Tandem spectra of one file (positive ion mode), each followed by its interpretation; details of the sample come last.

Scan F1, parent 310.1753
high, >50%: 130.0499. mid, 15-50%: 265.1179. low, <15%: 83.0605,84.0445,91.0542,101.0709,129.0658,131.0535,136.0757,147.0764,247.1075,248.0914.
Tentative composition C15H24N3O4+. Class: Carboxylic acids and derivatives. Estimated probability 0.89. It comes off at 1.5 min.
Peak assignments: m/z 84.0445 C4H6NO+ | m/z 91.0542 C7H7+ | m/z 129.0658 C5H9N2O2+ | m/z 130.0499 C5H8NO3+ | m/z 136.0757 C8H10NO+ | m/z 147.0764 C5H11N2O3+ | m/z 265.1179 C13H17N2O4+ (loss of C2H7N)

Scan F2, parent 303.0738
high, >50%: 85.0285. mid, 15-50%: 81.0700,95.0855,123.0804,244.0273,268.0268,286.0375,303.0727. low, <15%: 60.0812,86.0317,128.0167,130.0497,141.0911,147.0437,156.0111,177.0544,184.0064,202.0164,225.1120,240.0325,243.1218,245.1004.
Tentative composition C13H16KN2O4+. Another ion of the same compound would help confirm this. Estimated probability 0.52. It comes off at 1.5 min.
Peak assignments: m/z 60.0812 C3H10N+ | m/z 81.0700 C6H9+ | m/z 85.0285 C4H5O2+ | m/z 95.0855 C7H11+ | m/z 123.0804 C8H11O+ | m/z 130.0497 C5H8NO3+ | m/z 141.0911 C8H13O2+ | m/z 147.0437 C9H7O2+ | m/z 177.0544 C10H9O3+ | m/z 303.0727 C13H16KN2O4+ precursor

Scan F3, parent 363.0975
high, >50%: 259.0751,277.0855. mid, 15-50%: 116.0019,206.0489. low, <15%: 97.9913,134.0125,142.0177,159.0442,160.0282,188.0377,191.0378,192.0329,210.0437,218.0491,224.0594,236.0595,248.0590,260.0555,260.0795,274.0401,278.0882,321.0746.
Reads as calcium adduct ion (CaC14H19N4O5+). Estimated probability 0.53. It comes off at 1.5 min.

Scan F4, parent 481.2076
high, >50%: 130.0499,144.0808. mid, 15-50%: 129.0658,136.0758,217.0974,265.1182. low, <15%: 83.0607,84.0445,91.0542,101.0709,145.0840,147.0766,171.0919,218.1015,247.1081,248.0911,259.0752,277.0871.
By mass alone: 147.0766 C5H11N2O3+, 144.0808 C10H10N+, 136.0758 C8H10NO+, 130.0499 C5H8NO3+, 129.0658 C5H9N2O2+, 91.0542 C7H7+, 84.0445 C4H6NO+. Often a marker: 136.0758 (tyrosine immonium); isomers are possible. Tentative formulas, best first: C25H29N4O6+ (98% of fragment height). It comes off at 1.5 min.

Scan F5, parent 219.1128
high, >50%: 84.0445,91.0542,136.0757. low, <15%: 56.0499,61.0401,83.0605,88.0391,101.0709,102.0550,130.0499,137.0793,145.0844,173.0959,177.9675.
C12H15N2O2+; most likely C12H14N2O2 as [M+H]+. No structure assigned. Estimated probability 0.86. It comes off at 1.5 min.
Peak assignments: m/z 83.0605 C4H7N2+ | m/z 84.0445 C4H6NO+ | m/z 91.0542 C7H7+ | m/z 101.0709 C4H9N2O+ | m/z 102.0550 C4H8NO2+ | m/z 136.0757 C8H10NO+ (loss of C4H5NO)

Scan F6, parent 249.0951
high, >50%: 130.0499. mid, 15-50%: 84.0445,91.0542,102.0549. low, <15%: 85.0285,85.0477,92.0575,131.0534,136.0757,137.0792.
Tentatively N-Phenylacetylglutamic acid, O=C(O)CCC(NC(=O)Cc1ccccc1)C(=O)O or a related isomer (C13H15NO5, [M+H-H2O]+). The selected precursor is its M+1 isotope peak. Estimated probability 0.54. It comes off at 1.5 min.

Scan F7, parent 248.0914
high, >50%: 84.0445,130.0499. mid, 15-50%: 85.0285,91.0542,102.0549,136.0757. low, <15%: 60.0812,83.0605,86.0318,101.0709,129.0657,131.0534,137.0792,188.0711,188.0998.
Tentatively N-Phenylacetylglutamic acid, O=C(O)CCC(NC(=O)Cc1ccccc1)C(=O)O or a related isomer (C13H15NO5, [M+H-H2O]+). Class: Carboxylic acids and derivatives. Estimated probability 0.63. It comes off at 1.5 min.
Peak assignments: m/z 84.0445 C4H6NO+ | m/z 85.0285 C4H5O2+ | m/z 91.0542 C7H7+ | m/z 102.0549 C4H8NO2+ | m/z 130.0499 C5H8NO3+ | m/z 136.0757 C8H10NO+
Chance of each structure for C13H15NO5 [M+H-H2O]+: N-Phenylacetylglutamic acid, O=C(O)CCC(NC(=O)Cc1ccccc1)C(=O)O 0.45 | not listed 0.55

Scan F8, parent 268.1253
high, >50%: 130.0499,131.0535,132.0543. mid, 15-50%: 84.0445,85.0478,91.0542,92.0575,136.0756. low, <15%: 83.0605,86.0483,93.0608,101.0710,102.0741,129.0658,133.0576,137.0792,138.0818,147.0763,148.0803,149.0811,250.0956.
By mass alone: 149.0811 C6H13O4+, 147.0763 C5H11N2O3+, 130.0499 C5H8NO3+, 129.0658 C5H9N2O2+, 101.0710 C4H9N2O+, 84.0445 C4H6NO+, 83.0605 C4H7N2+. Often a marker: 84.0445 (glutamate or glutamine fragment); isomers are possible. It comes off at 1.6 min.

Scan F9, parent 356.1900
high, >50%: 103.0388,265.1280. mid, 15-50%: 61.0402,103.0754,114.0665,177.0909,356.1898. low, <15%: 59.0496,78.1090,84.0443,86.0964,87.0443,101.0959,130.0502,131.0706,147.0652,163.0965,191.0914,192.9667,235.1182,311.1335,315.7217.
[M+NH4]+ of C14H26O9; best candidate, uncertain: CCOC(=O)COCCOCCOCCOCCOCC(=O)O. Class: Carboxylic acids and derivatives. Estimated probability 0.66. It comes off at 1.7 min.
Peak assignments: m/z 59.0496 C3H7O+ | m/z 87.0443 C4H7O2+ | m/z 101.0959 C6H13O+ | m/z 103.0388 C4H7O3+ | m/z 103.0754 C5H11O2+ | m/z 131.0706 C6H11O3+ | m/z 147.0652 C6H11O4+ | m/z 163.0965 C7H15O4+ | m/z 177.0909 C11H13O2+ | m/z 191.0914 C8H15O5+ | m/z 235.1182 C10H19O6+ | m/z 265.1280 C11H21O7+ (loss of C3H9NO2) | m/z 311.1335 C12H23O9+ (loss of C2H7N) | m/z 356.1898 C14H30NO9+ precursor
Chance of each structure for C14H26O9 [M+NH4]+: CCOC(=O)COCCOCCOCCOCCOCC(=O)O 0.66 | not listed 0.34

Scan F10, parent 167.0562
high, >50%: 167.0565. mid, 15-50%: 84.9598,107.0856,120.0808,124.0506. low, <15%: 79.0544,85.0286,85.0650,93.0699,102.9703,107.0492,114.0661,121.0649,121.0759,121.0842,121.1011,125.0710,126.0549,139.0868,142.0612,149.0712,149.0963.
C6H7N4O2+; most likely C6H6N4O2 as [M+H]+. No structure assigned. It comes off at 1.7 min.

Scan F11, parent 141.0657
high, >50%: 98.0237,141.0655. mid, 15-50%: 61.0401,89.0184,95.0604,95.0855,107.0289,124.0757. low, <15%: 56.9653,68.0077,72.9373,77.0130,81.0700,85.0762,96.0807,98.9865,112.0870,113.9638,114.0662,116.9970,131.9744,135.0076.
C6H9N2O2+; most likely C6H8N2O2 as [M+H]+. No structure assigned. Estimated probability 0.72. It comes off at 1.7 min.
Peak assignments: m/z 77.0130 C4HN2+ (loss of C2H8O2) | m/z 85.0762 C4H9N2+ (loss of C2O2) | m/z 95.0604 C5H7N2+ (loss of CH2O2) | m/z 98.0237 C4H4NO2+ (loss of C2H5N) | m/z 141.0655 C6H9N2O2+ precursor

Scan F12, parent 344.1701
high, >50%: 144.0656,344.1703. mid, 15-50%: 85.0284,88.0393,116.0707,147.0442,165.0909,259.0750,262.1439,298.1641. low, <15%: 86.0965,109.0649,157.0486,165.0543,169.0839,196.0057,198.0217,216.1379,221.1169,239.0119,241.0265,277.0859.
C16H26NO7+; most likely C16H25NO7 as [M+H]+. No structure assigned. Estimated probability 0.77. It comes off at 1.7 min.
Peak assignments: m/z 85.0284 C4H5O2+ | m/z 86.0965 C5H12N+ | m/z 88.0393 C3H6NO2+ | m/z 109.0649 C7H9O+ | m/z 116.0707 C5H10NO2+ | m/z 144.0656 C6H10NO3+ | m/z 147.0442 C9H7O2+ | m/z 157.0486 C7H9O4+ | m/z 165.0543 C9H9O3+ | m/z 165.0909 C10H13O2+ | m/z 216.1379 C14H18NO+ | m/z 221.1169 C13H17O3+ | m/z 262.1439 C15H20NO3+ (loss of CH6O4) | m/z 298.1641 C15H24NO5+ (loss of CH2O2) | m/z 344.1703 C16H26NO7+ precursor

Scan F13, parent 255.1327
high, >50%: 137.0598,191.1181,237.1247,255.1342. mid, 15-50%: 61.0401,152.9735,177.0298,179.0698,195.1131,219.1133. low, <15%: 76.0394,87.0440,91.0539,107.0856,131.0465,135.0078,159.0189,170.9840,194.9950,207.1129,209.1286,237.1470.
Tentative composition C12H19N2O4+. This spectrum alone may not be enough to confirm it. Estimated probability 0.79. It comes off at 1.7 min.
Peak assignments: m/z 76.0394 C2H6NO2+ | m/z 87.0440 C4H7O2+ | m/z 91.0539 C7H7+ | m/z 107.0856 C8H11+ | m/z 137.0598 C8H9O2+ | m/z 179.0698 C10H11O3+ (loss of C2H8N2O) | m/z 191.1181 C11H15N2O+ (loss of CH2O2 + H2O) | m/z 195.1131 C10H15N2O2+ (loss of C2H4O2) | m/z 207.1129 C11H15N2O2+ (loss of CH4O2) | m/z 209.1286 C11H17N2O2+ (loss of CH2O2) | m/z 219.1133 C12H15N2O2+ (loss of 2 H2O) | m/z 255.1342 C12H19N2O4+ precursor

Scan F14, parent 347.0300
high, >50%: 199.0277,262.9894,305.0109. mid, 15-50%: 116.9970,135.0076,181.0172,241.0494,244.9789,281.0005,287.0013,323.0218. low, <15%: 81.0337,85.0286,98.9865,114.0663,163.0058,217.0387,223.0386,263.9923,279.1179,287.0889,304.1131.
By mass alone: 114.0663 C4H8N3O+, 85.0286 C4H5O2+. It comes off at 1.7 min.

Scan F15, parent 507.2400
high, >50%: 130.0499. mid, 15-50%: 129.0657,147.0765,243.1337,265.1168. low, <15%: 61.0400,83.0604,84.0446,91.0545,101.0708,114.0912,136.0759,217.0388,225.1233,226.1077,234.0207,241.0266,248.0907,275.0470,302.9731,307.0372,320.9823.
Tentative composition C22H36N4NaO8+. This scan alone may not settle the call. Estimated probability 0.65. It comes off at 1.7 min.
Peak assignments: m/z 83.0604 C4H7N2+ | m/z 84.0446 C4H6NO+ | m/z 91.0545 C7H7+ | m/z 101.0708 C4H9N2O+ | m/z 114.0912 C6H12NO+ | m/z 129.0657 C5H9N2O2+ | m/z 130.0499 C5H8NO3+ | m/z 136.0759 C8H10NO+ | m/z 147.0765 C5H11N2O3+ | m/z 226.1077 C11H16NO4+ | m/z 243.1337 C11H19N2O4+ | m/z 265.1168 C11H18N2NaO4+

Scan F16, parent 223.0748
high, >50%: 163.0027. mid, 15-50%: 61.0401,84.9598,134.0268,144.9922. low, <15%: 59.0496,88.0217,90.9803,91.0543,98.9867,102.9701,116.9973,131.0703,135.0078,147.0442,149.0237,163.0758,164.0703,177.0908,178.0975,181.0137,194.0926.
Tentative composition C7H15N2O4S+. This scan alone may not settle the call. Some main peaks are unassigned, so the spectrum may be mixed. It comes off at 1.8 min.

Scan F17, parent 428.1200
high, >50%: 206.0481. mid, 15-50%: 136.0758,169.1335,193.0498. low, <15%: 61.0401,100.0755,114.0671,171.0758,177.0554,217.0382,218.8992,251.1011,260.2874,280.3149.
By mass alone: 169.1335 C9H17N2O+, 136.0758 C8H10NO+, 100.0755 C5H10NO+. Often a marker: 136.0758 (tyrosine immonium); isomers are possible. Tentative formulas, best first: C19H18N5O7+ (87% of fragment height). It comes off at 1.8 min.

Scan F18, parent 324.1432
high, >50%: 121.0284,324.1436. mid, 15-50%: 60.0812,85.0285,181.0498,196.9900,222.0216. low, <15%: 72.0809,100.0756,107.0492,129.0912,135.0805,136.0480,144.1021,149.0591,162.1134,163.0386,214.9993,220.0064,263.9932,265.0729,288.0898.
Tentative composition C16H22NO6+. Estimated probability 0.88. It comes off at 1.8 min.
Peak assignments: m/z 60.0812 C3H10N+ | m/z 85.0285 C4H5O2+ | m/z 121.0284 C7H5O2+ | m/z 129.0912 C7H13O2+ | m/z 135.0805 C9H11O+ | m/z 144.1021 C7H14NO2+ | m/z 163.0386 C9H7O3+ | m/z 181.0498 C9H9O4+ | m/z 324.1436 C16H22NO6+ precursor

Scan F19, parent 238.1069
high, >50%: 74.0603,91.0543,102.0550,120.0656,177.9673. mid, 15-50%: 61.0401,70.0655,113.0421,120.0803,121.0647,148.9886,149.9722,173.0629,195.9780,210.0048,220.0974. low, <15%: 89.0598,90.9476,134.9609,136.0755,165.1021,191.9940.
Tentatively phenylacetylthreonine, CC(O)C(NC(=O)Cc1ccccc1)C(=O)O or a related isomer (C12H15NO4, [M+H]+). Class: Carboxylic acids and derivatives. Estimated probability 0.51. It comes off at 1.8 min.
Peak assignments: m/z 70.0655 C4H8N+ | m/z 74.0603 C3H8NO+ | m/z 89.0598 C4H9O2+ | m/z 91.0543 C7H7+ | m/z 102.0550 C4H8NO2+ | m/z 120.0656 C4H10NO3+ | m/z 120.0803 C8H10N+ | m/z 121.0647 C8H9O+ | m/z 136.0755 C8H10NO+ | m/z 220.0974 C12H14NO3+ (loss of H2O)
Chance of each structure for C12H15NO4 [M+H]+: phenylacetylthreonine, CC(O)C(NC(=O)Cc1ccccc1)C(=O)O 0.20 | not listed 0.80

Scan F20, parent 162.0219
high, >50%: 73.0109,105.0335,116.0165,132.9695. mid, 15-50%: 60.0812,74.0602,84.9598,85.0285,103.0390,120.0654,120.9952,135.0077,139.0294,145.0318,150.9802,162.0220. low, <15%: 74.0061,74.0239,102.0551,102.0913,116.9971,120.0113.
Tentative composition C5H8NO3S+. Possibly formed in the source. It comes off at 1.8 min.

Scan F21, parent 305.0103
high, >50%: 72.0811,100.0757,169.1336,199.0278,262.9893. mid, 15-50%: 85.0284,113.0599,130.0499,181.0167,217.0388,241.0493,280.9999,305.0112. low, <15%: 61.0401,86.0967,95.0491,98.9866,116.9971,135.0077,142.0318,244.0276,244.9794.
By mass alone: 100.0757 C5H10NO+, 85.0284 C4H5O2+, 72.0811 C4H10N+. It comes off at 1.8 min.

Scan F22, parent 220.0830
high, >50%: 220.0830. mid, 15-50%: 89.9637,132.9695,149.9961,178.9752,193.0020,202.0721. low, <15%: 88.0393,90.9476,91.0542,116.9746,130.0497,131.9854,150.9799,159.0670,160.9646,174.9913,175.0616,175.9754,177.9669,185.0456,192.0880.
Tentative composition C9H10N5O2+. This spectrum alone may not be enough to confirm it. Some main peaks are unassigned, so the spectrum may be mixed. It comes off at 1.8 min.

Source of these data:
Organism or sample type: Homo sapiens
Acquired on: Q Exactive
Preparation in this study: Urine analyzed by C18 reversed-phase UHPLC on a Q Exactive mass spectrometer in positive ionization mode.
Run details: material: urine; method: C18 RP-UHPLC positive mode, Q Exactive; clinical group: type 1 diabetes
Project: SEED Grants - - Urine
